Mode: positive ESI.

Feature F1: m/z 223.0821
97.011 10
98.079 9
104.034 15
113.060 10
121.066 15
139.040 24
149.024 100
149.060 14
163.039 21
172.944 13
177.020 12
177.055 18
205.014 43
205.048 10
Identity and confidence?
Low-mass fragments fit 113.060 C6H9O2+, 104.034 C3H6NO3+. It comes off at 2.3 min.

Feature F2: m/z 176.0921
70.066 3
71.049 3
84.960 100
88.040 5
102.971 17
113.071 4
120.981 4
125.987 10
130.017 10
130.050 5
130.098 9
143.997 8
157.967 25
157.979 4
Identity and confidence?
Best ion formula, uncertain: C7H14NO4+. This spectrum alone may not be enough to confirm it. Some main peaks are unassigned, so the spectrum may be mixed. It comes off at 2.3 min.

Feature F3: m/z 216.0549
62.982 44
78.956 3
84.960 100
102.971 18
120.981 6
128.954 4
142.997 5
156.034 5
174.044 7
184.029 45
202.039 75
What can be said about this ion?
Likely calcium adduct ion: CaC7H14NO4+. It comes off at 3.0 min.

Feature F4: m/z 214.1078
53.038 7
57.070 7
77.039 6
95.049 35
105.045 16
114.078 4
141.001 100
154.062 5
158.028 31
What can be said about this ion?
Best ion formula, uncertain: C10H16NO4+. This spectrum alone may not be enough to confirm it. Some main peaks are unassigned, so the spectrum may be mixed. It comes off at 3.3 min.

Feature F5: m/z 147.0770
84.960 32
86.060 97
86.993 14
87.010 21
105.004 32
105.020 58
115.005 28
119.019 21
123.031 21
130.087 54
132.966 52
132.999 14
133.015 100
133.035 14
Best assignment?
Likely formula C5H10N2O3 ([M+H]+, ion C5H11N2O3+). Some main peaks are unassigned, so the spectrum may be mixed. It comes off at 3.3 min.

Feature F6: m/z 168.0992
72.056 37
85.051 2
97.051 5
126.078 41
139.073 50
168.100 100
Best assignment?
Likely formula C5H9N7 ([M+H]+, ion C5H10N7+). It comes off at 3.3 min.

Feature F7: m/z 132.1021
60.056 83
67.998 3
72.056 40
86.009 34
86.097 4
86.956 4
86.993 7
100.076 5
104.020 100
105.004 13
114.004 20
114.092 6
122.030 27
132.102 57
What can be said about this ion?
Ion formula C6H14NO2+; adduct and structure open. It comes off at 3.3 min.

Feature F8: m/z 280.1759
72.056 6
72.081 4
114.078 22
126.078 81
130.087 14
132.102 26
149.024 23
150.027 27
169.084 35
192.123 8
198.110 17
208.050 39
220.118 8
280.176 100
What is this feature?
Low-mass fragments fit 132.102 C6H14NO2+, 130.087 C6H12NO2+, 72.081 C4H10N+, 72.056 C2H6N3+. It comes off at 3.3 min.

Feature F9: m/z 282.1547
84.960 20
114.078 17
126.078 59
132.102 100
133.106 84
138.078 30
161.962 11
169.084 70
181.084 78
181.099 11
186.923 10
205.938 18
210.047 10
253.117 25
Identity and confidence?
Low-mass fragments fit 132.102 C6H14NO2+. It comes off at 3.3 min.

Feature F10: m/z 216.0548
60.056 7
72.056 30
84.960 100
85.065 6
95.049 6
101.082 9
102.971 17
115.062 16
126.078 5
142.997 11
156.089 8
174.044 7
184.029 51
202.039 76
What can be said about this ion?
Likely calcium adduct ion: CaC7H14NO4+. It comes off at 3.3 min.

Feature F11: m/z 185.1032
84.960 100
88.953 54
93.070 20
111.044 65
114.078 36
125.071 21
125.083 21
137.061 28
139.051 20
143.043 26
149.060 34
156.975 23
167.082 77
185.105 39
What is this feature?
Best ion formula, uncertain: C7H13N4O2+. This spectrum alone may not be enough to confirm it. It comes off at 3.4 min.

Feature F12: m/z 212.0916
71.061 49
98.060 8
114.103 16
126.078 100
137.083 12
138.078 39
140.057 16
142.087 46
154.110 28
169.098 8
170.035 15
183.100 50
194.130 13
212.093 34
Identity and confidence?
Ion formula C10H14NO4+; adduct and structure open. This scan alone may not settle the call. It comes off at 3.4 min.

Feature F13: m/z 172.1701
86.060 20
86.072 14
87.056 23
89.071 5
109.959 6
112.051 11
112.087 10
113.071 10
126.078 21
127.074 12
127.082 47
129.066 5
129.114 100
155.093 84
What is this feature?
Best ion formula, uncertain: C10H22NO+. This spectrum alone may not be enough to confirm it. Some main peaks are unassigned, so the spectrum may be mixed. It comes off at 3.4 min.

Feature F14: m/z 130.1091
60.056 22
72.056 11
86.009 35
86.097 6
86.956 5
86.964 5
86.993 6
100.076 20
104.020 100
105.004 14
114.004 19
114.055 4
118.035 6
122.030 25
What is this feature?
Best ion formula, uncertain: C4H12N5+. This spectrum alone may not be enough to confirm it. Some main peaks are unassigned, so the spectrum may be mixed. It comes off at 3.4 min.

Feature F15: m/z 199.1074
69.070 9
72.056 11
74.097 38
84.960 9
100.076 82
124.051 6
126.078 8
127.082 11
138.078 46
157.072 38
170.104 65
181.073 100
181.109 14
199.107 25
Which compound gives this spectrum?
Low-mass fragments fit 170.104 C6H12N5O+, 138.078 C5H8N5+, 124.051 C5H6N3O+, 100.076 C5H10NO+, 74.097 C4H12N+, 69.070 C5H9+. It comes off at 3.5 min.

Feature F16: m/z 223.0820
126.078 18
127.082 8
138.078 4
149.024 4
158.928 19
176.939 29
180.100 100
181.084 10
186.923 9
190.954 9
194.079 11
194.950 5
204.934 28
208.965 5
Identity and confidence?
Reads as inorganic or metal-containing ion. This scan alone may not settle the call. It comes off at 3.5 min.

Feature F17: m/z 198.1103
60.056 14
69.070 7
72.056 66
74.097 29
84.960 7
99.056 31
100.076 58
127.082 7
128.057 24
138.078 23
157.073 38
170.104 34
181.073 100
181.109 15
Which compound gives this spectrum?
Low-mass fragments fit 170.104 C6H12N5O+, 138.078 C5H8N5+, 100.076 C5H10NO+, 74.097 C4H12N+, 69.070 C5H9+. It comes off at 3.5 min.

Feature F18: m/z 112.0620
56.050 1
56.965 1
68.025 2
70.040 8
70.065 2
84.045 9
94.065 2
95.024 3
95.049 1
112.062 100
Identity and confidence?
Ion formula C3H6N5+; adduct and structure open. It comes off at 3.6 min.

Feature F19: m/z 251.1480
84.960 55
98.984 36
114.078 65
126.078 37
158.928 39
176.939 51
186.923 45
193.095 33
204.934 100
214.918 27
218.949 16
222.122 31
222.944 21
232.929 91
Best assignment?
Reads as inorganic or metal-containing ion. It comes off at 3.6 min.

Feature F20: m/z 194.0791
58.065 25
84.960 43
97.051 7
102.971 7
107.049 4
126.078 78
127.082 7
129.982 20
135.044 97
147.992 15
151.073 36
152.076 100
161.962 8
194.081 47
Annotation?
Neutral losses: HNCO to 151.073. Low-mass fragments fit 97.051 C3H5N4+, 58.065 C3H8N+. It comes off at 3.6 min.

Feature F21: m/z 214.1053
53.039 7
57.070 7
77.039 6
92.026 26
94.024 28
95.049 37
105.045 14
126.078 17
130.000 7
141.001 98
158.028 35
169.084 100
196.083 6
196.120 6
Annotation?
Neutral losses: CH3NO to 169.084. Low-mass fragments fit 105.045 C6H5N2+, 57.070 C4H9+. It comes off at 3.6 min.

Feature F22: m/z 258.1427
73.040 5 C2H5N2O+
114.078 100
126.078 29
169.084 8
198.110 12
Identity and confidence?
Best ion formula, uncertain: C7H16N9O2+. It comes off at 3.7 min.

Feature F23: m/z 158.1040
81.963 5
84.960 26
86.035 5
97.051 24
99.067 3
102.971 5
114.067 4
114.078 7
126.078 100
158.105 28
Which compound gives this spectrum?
Likely formula C5H11N5O ([M+H]+, ion C5H12N5O+). It comes off at 3.7 min.

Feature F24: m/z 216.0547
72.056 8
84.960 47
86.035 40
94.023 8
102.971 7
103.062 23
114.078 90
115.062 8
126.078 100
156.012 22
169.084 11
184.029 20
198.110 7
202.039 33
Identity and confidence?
Neutral losses: CH4O to 184.029. Low-mass fragments fit 72.056 C2H6N3+. It comes off at 3.7 min.

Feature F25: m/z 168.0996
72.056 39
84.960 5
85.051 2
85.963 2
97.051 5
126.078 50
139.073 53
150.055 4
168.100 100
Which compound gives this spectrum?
Likely formula C5H9N7 ([M+H]+, ion C5H10N7+). It comes off at 3.7 min.

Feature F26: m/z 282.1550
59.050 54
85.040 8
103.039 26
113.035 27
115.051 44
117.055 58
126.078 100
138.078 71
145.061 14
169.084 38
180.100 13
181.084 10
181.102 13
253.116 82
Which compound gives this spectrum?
Low-mass fragments fit 145.061 C5H9N2O3+, 138.078 C5H8N5+, 117.055 C5H9O3+, 115.051 C4H7N2O2+, 113.035 C4H5N2O2+, 103.039 C4H7O3+, 85.040 C3H5N2O+, 59.050 C3H7O+. It comes off at 3.8 min.

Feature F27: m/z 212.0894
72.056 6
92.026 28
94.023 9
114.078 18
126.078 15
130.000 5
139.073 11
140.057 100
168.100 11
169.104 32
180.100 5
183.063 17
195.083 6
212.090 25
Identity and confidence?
Neutral losses: CO2 to 168.100. Low-mass fragments fit 72.056 C2H6N3+. It comes off at 3.8 min.

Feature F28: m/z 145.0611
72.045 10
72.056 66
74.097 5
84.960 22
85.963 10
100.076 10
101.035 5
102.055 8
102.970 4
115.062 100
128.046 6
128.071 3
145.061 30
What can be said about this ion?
Best ion formula, uncertain: C5H9N2O3+. It comes off at 3.9 min.

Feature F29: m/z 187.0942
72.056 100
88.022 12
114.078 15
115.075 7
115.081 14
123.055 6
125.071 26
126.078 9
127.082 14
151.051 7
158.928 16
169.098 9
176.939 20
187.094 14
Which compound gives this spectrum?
Low-mass fragments fit 125.071 C6H9N2O+, 72.056 C2H6N3+. It comes off at 3.9 min.

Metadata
Mass spectrometer: Q Exactive
Preparation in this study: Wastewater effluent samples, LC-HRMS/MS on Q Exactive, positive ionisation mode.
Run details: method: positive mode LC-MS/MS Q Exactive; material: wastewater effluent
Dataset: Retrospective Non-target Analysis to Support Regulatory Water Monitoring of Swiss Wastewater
